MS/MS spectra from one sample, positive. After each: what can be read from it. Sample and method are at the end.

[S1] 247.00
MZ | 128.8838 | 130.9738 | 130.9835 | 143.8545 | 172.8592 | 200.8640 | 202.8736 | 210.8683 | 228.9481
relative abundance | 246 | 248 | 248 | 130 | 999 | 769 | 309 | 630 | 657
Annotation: Likely inorganic or metal-containing ion. A better scan would help confirm this. Confidence 0.78. It comes off at 0.7 min.

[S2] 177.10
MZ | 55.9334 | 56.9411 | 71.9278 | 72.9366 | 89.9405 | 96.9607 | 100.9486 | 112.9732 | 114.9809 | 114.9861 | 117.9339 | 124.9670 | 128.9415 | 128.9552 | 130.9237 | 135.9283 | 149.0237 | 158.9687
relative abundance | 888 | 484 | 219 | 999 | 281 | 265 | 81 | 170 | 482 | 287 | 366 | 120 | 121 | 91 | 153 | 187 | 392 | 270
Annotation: Likely inorganic or metal-containing ion. Confidence 0.80. It comes off at 0.7 min.

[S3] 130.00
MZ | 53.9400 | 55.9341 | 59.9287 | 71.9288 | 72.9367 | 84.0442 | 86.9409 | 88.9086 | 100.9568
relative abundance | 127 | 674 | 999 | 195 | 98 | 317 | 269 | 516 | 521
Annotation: Likely inorganic or metal-containing ion. Confidence 0.80. It comes off at 0.7 min.

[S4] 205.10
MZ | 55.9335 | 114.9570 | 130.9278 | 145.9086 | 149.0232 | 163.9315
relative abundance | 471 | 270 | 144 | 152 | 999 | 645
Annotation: Likely inorganic or metal-containing ion. A better scan would help confirm this. Confidence 0.78. It comes off at 0.7 min.

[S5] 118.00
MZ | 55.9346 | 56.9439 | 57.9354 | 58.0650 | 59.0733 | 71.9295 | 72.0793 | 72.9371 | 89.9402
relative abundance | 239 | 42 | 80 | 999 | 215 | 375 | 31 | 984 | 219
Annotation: Likely inorganic or metal-containing ion. Confidence 0.80. It comes off at 0.7 min.

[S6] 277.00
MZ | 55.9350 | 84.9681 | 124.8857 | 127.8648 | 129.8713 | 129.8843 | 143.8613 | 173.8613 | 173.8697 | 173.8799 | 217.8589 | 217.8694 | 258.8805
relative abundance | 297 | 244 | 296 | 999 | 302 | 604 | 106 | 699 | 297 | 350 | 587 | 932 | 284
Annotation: Likely inorganic or metal-containing ion. Confidence 0.80. It comes off at 0.7 min.

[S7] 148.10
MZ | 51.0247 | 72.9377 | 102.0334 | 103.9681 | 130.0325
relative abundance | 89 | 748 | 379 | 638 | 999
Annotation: Likely inorganic or metal-containing ion. A better scan would help confirm this. Confidence 0.78. The spectrum may be mixed. It comes off at 0.7 min.

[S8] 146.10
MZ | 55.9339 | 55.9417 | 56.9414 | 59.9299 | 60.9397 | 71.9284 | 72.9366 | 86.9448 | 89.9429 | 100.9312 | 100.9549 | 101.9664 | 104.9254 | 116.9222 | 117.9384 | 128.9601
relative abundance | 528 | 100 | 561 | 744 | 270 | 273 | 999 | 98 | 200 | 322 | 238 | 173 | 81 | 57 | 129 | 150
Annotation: Likely inorganic or metal-containing ion. Confidence 0.80. It comes off at 0.7 min.

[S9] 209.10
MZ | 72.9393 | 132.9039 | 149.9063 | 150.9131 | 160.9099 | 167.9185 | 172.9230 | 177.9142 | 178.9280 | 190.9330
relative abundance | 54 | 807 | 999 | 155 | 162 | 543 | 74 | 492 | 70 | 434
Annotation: Likely inorganic or metal-containing ion. Confidence 0.80. It comes off at 0.7 min.

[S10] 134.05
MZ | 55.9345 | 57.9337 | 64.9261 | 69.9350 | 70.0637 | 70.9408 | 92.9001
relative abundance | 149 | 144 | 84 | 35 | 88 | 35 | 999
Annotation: Likely inorganic or metal-containing ion. Confidence 0.80. It comes off at 0.7 min.

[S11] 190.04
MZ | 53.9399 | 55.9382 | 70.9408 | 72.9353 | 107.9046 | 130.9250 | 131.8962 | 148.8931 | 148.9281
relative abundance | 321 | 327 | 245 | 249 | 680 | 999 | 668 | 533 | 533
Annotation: Likely inorganic or metal-containing ion. Confidence 0.80. It comes off at 0.7 min.

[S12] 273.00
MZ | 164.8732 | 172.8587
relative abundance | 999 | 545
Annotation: Likely inorganic or metal-containing ion. A better scan would help confirm this. Confidence 0.78. It comes off at 0.7 min.

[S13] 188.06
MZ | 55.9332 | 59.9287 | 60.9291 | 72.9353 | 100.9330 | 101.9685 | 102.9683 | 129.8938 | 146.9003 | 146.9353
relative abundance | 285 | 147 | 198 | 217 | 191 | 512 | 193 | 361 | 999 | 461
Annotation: Likely inorganic or metal-containing ion. A better scan would help confirm this. Confidence 0.78. It comes off at 0.7 min.

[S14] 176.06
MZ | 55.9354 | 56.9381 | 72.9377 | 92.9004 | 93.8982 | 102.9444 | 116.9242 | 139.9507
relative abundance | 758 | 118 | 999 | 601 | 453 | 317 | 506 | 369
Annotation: Likely inorganic or metal-containing ion. Confidence 0.80. It comes off at 0.7 min.

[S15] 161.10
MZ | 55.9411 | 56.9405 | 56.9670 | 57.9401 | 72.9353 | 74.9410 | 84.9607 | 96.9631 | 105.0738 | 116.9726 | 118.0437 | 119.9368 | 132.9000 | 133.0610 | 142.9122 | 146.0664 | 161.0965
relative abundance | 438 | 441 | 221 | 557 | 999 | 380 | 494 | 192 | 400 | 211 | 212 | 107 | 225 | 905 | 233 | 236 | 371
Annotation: Likely inorganic or metal-containing ion. A better scan would help confirm this. Confidence 0.78. It comes off at 0.7 min.

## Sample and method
Source: Mus musculus
MS platform: ABI Sciex 5600 TripleTOF
Sample metadata: material: serum; genotype: Ahr heterozygous (Ahr+/-); treatment: none (chow diet); chromatography: Reversed phase; ACQUITY UPLC BEH C18 (100 x 2.1mm,1.7um)
Dataset: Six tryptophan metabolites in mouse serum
